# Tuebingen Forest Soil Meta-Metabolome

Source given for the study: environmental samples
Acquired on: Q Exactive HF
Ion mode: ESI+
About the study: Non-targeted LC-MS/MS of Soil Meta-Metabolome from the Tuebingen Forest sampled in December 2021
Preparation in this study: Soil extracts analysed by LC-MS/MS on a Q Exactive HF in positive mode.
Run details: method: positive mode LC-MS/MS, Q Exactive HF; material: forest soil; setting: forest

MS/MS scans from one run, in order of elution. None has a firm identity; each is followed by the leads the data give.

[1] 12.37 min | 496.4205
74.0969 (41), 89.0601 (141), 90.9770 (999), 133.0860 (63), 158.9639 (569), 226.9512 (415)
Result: Ion formula probably C26H58NO7+. Some main peaks are unassigned, so the spectrum may be mixed.

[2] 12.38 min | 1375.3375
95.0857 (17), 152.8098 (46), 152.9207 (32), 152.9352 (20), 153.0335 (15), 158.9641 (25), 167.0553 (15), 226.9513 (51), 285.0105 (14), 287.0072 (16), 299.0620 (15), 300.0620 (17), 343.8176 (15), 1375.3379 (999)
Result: Low-mass fragments fit 95.0857 C7H11+.

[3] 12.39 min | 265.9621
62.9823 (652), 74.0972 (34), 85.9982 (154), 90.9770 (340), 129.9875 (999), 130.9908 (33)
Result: Reads as inorganic or metal-containing ion.

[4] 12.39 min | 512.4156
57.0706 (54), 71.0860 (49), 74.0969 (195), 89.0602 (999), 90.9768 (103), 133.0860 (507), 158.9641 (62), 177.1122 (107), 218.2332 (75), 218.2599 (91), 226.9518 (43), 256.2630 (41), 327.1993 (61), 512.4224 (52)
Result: [M+NH4]+ of C26H54O8; a weak lead is Dodecylheptaglycol, CCCCCCCCCCCCOCCOCCOCCOCCOCCOCCOCCO or something close to it. Likely class: Organooxygen compounds.
Annotated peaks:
- 256.2630 C16H34NO+
- 177.1122 C8H17O4+
- 89.0602 C4H9O2+
- 71.0860 C5H11+
- 57.0706 C4H9+
Chance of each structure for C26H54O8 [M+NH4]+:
- Dodecylheptaglycol, CCCCCCCCCCCCOCCOCCOCCOCCOCCOCCOCCO 0.58
- none of these 0.42

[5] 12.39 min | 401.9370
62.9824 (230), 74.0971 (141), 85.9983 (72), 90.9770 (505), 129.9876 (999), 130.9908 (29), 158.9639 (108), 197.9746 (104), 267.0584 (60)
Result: Reads as inorganic or metal-containing ion.

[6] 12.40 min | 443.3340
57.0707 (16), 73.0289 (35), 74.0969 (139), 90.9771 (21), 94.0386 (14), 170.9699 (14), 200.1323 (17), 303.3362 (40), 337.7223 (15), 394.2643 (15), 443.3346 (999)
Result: Ion formula probably C23H48NaO6+. A better scan would help confirm this.

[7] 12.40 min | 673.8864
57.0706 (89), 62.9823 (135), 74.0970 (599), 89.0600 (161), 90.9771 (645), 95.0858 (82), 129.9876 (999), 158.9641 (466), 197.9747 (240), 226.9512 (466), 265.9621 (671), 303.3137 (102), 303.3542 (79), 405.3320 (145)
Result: Reads as inorganic or metal-containing ion. A better scan would help confirm this.

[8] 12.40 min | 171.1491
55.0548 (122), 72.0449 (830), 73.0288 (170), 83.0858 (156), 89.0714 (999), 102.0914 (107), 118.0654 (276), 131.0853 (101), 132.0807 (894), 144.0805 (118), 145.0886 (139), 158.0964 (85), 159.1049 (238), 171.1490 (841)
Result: C9H19N2O+; most likely C9H18N2O as [M+H]+. No structure assigned.
Annotated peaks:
- 171.1490 C9H19N2O+ (precursor)
- 102.0914 C5H12NO+
- 89.0714 C3H9N2O+
- 83.0858 C6H11+
- 72.0449 C3H6NO+
- 55.0548 C4H7+
Chance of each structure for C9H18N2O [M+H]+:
- 3-Cyclohexyl-1,1-dimethylurea, CN(C)C(=O)NC1CCCCC1 0.16
- none of these 0.84

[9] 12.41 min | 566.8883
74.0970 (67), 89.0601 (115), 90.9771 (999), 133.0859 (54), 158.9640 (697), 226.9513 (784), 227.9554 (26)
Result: Reads as inorganic or metal-containing ion.

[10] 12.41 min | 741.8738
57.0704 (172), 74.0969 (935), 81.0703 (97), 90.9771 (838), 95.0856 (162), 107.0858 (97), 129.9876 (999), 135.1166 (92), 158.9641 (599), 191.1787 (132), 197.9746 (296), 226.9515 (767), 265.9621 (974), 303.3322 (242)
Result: Low-mass fragments fit 107.0858 C8H11+, 95.0856 C7H11+, 81.0703 C6H9+, 74.0969 C4H12N+, 57.0704 C4H9+.

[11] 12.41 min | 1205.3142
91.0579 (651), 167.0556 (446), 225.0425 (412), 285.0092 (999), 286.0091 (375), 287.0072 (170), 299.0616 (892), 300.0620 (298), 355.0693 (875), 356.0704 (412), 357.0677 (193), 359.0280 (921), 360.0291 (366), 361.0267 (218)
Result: Reads as siloxane background ion.

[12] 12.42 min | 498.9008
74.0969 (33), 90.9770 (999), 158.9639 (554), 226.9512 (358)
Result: Probably not a sample metabolite as such: salt cluster ion, C7H3O10F6Na6+.

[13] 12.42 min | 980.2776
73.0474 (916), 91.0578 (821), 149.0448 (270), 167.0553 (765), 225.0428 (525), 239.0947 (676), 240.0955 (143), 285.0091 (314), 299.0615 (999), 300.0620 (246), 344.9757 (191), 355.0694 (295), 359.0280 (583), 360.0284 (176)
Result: Reads as siloxane background ion.

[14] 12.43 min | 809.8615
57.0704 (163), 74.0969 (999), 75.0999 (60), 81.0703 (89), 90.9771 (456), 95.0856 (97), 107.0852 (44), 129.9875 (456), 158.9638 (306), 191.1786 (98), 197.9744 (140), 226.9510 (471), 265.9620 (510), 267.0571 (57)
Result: Low-mass fragments fit 95.0856 C7H11+, 81.0703 C6H9+, 74.0969 C4H12N+.

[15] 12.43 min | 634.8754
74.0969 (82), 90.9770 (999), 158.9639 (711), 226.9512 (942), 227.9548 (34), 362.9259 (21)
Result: Reads as inorganic or metal-containing ion.

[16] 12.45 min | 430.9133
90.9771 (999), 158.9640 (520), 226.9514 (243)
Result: Probably not a sample metabolite as such: salt cluster ion, C6H6O12Na7+.

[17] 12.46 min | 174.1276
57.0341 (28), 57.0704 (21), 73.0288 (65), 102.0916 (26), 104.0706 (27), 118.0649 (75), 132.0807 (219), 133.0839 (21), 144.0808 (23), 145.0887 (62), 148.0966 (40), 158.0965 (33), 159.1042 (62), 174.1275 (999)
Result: Likely 2,2,4-Trimethyl-1,2-dihydroquinoline, CC1=CC(C)(C)Nc2ccccc21 (C12H15N, [M+H]+).
Annotated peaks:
- 174.1275 C12H16N+ (precursor)
- 159.1042 C11H13N+•
- 158.0965 C11H12N+
- 144.0808 C10H10N+
- 132.0807 C9H10N+
- 118.0649 C8H8N+
- 57.0704 C4H9+
Chance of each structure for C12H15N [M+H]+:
- 2,2,4-Trimethyl-1,2-dihydroquinoline, CC1=CC(C)(C)Nc2ccccc21 0.73
- none of these 0.27

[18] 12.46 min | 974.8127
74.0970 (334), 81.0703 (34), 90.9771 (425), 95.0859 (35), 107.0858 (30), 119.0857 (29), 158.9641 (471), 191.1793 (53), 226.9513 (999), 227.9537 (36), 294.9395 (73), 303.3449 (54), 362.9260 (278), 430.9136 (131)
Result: Probably not a sample metabolite as such: salt cluster ion, C14H10O24F6Na13+. A better scan would help confirm this.

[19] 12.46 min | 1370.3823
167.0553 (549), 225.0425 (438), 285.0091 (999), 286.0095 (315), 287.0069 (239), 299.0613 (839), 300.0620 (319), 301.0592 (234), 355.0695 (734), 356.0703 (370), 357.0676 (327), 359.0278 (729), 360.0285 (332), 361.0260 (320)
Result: Reads as siloxane background ion.

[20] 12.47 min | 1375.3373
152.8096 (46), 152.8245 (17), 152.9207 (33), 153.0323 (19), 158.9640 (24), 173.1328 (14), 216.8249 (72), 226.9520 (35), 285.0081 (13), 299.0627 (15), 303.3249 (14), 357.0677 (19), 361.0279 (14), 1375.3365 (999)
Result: No annotation.

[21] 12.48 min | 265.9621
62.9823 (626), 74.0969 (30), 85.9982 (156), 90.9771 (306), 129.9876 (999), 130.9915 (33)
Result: Reads as inorganic or metal-containing ion.

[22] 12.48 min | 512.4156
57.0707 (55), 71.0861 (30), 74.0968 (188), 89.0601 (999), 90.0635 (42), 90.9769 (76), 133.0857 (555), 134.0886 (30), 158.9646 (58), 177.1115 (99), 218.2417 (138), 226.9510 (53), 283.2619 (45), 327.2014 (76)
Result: [M+NH4]+ of C26H54O8; a weak lead is Dodecylheptaglycol, CCCCCCCCCCCCOCCOCCOCCOCCOCCOCCOCCO or something close to it. Likely class: Organooxygen compounds.
Annotated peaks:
- 327.2014 C14H31O8+
- 177.1115 C8H17O4+
- 89.0601 C4H9O2+
- 57.0707 C4H9+
Chance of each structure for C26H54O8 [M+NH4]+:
- Dodecylheptaglycol, CCCCCCCCCCCCOCCOCCOCCOCCOCCOCCOCCO 0.58
- none of these 0.42

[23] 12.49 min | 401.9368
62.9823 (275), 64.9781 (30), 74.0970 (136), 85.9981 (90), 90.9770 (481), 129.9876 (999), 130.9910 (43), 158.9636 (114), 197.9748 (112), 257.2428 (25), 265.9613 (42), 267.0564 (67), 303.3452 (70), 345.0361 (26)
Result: Reads as inorganic or metal-containing ion.

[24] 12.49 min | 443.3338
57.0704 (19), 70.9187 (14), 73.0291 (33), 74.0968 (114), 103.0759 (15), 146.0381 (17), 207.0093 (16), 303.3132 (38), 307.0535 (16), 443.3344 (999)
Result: Ion formula probably C23H48NaO6+. A better scan would help confirm this.

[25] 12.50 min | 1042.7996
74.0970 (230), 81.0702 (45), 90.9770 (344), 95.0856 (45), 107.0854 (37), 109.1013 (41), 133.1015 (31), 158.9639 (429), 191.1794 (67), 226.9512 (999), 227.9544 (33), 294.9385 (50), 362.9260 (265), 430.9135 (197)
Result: Probably not a sample metabolite as such: salt cluster ion, C15H11O26F6Na14+.

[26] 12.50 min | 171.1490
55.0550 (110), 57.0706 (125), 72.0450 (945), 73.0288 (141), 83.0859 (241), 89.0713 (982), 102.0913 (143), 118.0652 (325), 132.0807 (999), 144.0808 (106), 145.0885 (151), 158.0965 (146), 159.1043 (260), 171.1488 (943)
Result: C9H19N2O+; most likely C9H18N2O as [M+H]+. No structure assigned.
Annotated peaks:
- 171.1488 C9H19N2O+ (precursor)
- 102.0913 C5H12NO+
- 89.0713 C3H9N2O+
- 83.0859 C6H11+
- 72.0450 C3H6NO+
- 57.0706 C4H9+
- 55.0550 C4H7+
Chance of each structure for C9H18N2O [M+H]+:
- 3-Cyclohexyl-1,1-dimethylurea, CN(C)C(=O)NC1CCCCC1 0.16
- none of these 0.84

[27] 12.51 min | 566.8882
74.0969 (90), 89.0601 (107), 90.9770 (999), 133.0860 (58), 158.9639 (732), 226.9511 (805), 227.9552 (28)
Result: Reads as inorganic or metal-containing ion.

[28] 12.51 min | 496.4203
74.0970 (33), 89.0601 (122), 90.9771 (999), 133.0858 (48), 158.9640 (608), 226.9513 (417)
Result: Ion formula probably C26H58NO7+. Some main peaks are unassigned, so the spectrum may be mixed.

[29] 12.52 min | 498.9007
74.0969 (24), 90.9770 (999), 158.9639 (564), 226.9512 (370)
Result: Probably not a sample metabolite as such: salt cluster ion, C7H3O10F6Na6+.
